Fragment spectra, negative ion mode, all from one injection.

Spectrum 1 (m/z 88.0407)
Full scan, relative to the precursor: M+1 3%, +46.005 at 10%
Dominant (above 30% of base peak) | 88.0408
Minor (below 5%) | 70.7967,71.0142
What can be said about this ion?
Neutral losses: NH3 to 71.0142. Ion formula C3H6NO2-; adduct and structure open. May be an in-source fragment. (p = 0.91). RT 2.3 min. CE 40.

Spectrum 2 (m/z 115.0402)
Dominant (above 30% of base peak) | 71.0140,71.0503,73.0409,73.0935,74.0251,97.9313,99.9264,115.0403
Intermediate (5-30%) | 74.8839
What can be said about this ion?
Neutral losses: CO2 to 71.0503. Peaks explained: 71.0503 C4H7O-, 71.0140 C3H3O2-. Likely formula C5H8O3 ([M-H]-, ion C5H7O3-). The spectrum may be mixed. RT 2.5 min. CE 40.

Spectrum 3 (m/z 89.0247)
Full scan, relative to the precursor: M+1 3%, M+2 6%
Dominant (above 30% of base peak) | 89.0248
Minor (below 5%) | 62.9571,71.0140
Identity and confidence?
Neutral losses: H2O to 71.0140. Best ion formula, uncertain: C3H5O3-. RT 2.6 min. CE 40.

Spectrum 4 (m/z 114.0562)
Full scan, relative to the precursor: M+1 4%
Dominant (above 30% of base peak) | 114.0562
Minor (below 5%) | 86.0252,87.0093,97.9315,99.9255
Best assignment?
Neutral losses: C2H4 to 86.0252. Likely formula C5H9NO2 ([M-H]-, ion C5H8NO2-). RT 2.5 min. CE 40.

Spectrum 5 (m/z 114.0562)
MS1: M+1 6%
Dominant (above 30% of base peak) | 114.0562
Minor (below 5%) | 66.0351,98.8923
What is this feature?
Likely formula C5H9NO2 ([M-H]-, ion C5H8NO2-). A better scan would help confirm this. (p = 0.91). RT 2.1 min. CE 40.
Candidates for C5H9NO2 [M-H]-, with the chance of each: 1-methylazetidine-2-carboxylic acid, CN1CCC1C(=O)O: 0.12; 2-(ethenylamino)propanoic acid, C=CNC(C)C(=O)O: 0.05; 3-aminocyclobutane-1-carboxylic acid, NC1CC(C(=O)O)C1: 0.05; 2-aminocyclobutane-1-carboxylic acid, NC1CCC1C(=O)O: 0.04; 4-methylazetidine-2-carboxylic acid, CC1CC(C(=O)O)N1: 0.04; something else: 0.70

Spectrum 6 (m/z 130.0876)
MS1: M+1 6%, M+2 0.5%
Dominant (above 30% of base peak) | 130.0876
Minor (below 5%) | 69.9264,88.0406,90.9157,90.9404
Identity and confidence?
Neutral losses: C3H6 to 88.0406. Likely formula C6H13NO2 ([M-H]-, ion C6H12NO2-). RT 2.4 min. CE 40.

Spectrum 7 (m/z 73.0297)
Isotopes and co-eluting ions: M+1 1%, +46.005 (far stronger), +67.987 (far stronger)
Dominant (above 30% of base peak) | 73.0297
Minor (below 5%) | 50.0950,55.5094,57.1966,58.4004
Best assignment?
Ion formula C3H5O2-; adduct and structure open. A better scan would help confirm this. RT 2.3 min. CE 40.

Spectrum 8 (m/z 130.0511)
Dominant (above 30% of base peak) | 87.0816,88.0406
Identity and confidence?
Neutral losses: C2H2O to 88.0406. Ion formula C5H8NO3-; adduct and structure open. A better scan would help confirm this. (p = 0.98) The spectrum may be mixed. RT 2.4 min. CE 40.

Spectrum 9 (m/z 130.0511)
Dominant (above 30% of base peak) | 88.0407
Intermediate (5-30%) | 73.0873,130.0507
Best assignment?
Neutral losses: C2H2O to 88.0407. Ion formula C5H8NO3-; adduct and structure open. A better scan would help confirm this. (p = 0.97) The spectrum may be mixed. RT 2.0 min. CE 40.

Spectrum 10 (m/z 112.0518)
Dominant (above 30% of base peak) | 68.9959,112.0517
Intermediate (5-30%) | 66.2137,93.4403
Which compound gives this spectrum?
Ion formula C4H6N3O-; adduct and structure open. A better scan would help confirm this. The spectrum may be mixed. RT 2.4 min. CE 40.

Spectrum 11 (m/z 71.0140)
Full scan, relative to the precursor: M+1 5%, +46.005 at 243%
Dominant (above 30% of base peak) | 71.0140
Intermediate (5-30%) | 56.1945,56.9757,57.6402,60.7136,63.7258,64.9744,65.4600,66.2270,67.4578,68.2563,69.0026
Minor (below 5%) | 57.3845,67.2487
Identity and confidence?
Likely formula C3H4O2 ([M-H]-, ion C3H3O2-). RT 2.3 min. CE 40.

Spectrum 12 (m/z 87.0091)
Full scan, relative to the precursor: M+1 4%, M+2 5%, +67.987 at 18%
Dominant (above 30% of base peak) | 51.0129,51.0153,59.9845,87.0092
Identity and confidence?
Best ion formula, uncertain: C3H3O3-. RT 2.5 min. CE 40.

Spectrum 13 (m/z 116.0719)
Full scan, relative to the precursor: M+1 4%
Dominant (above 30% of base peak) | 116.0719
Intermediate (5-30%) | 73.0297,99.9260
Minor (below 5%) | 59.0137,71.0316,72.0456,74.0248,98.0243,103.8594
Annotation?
Neutral losses: C3H6 to 74.0248. Peaks explained: 74.0248 C2H4NO2-, 73.0297 C3H5O2-, 72.0456 C3H6NO-, 59.0137 C2H3O2-. Ion formula C5H10NO2-; adduct and structure open. RT 2.0 min. CE 40.

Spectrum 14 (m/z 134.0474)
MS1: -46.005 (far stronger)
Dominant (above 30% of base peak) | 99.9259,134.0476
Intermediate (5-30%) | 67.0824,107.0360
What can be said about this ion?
Neutral losses: HCN to 107.0360. Ion formula C5H4N5-; adduct and structure open. RT 2.1 min. CE 40.

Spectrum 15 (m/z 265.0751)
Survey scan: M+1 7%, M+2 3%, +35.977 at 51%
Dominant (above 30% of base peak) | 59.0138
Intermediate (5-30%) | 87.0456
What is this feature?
Formula candidates: C10H17O6S- 0.84. If right, neutral C10H18O6S, [M-H]-. If C10H17O6S-: fragments: 87.0456 C4H7O2-, 59.0138 C2H3O2-. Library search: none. RT 2.2 min. CE 40.

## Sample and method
Organism: Mus musculus
Acquired on: Thermo Q Exactive Plus Orbitrap
Study design: Bone marrow-derived macrophages from wild-type and ApoE-knockout mice were profiled by HILIC LC-MS metabolomics to test how ApoE affects mitochondrial and central carbon metabolism. Wild-type cells were also stimulated with IL-4.
This injection: material: bone marrow-derived macrophages; genotype: wild type; treatment: untreated; chromatography: HILIC; XBridge Amide (100 x 4.6mm, 3.5um)
Dataset: Apolipoprotein E suppresses hyperlipidemia-driven hematopoiesis & inflammation by controlling mitochondrial metabolism
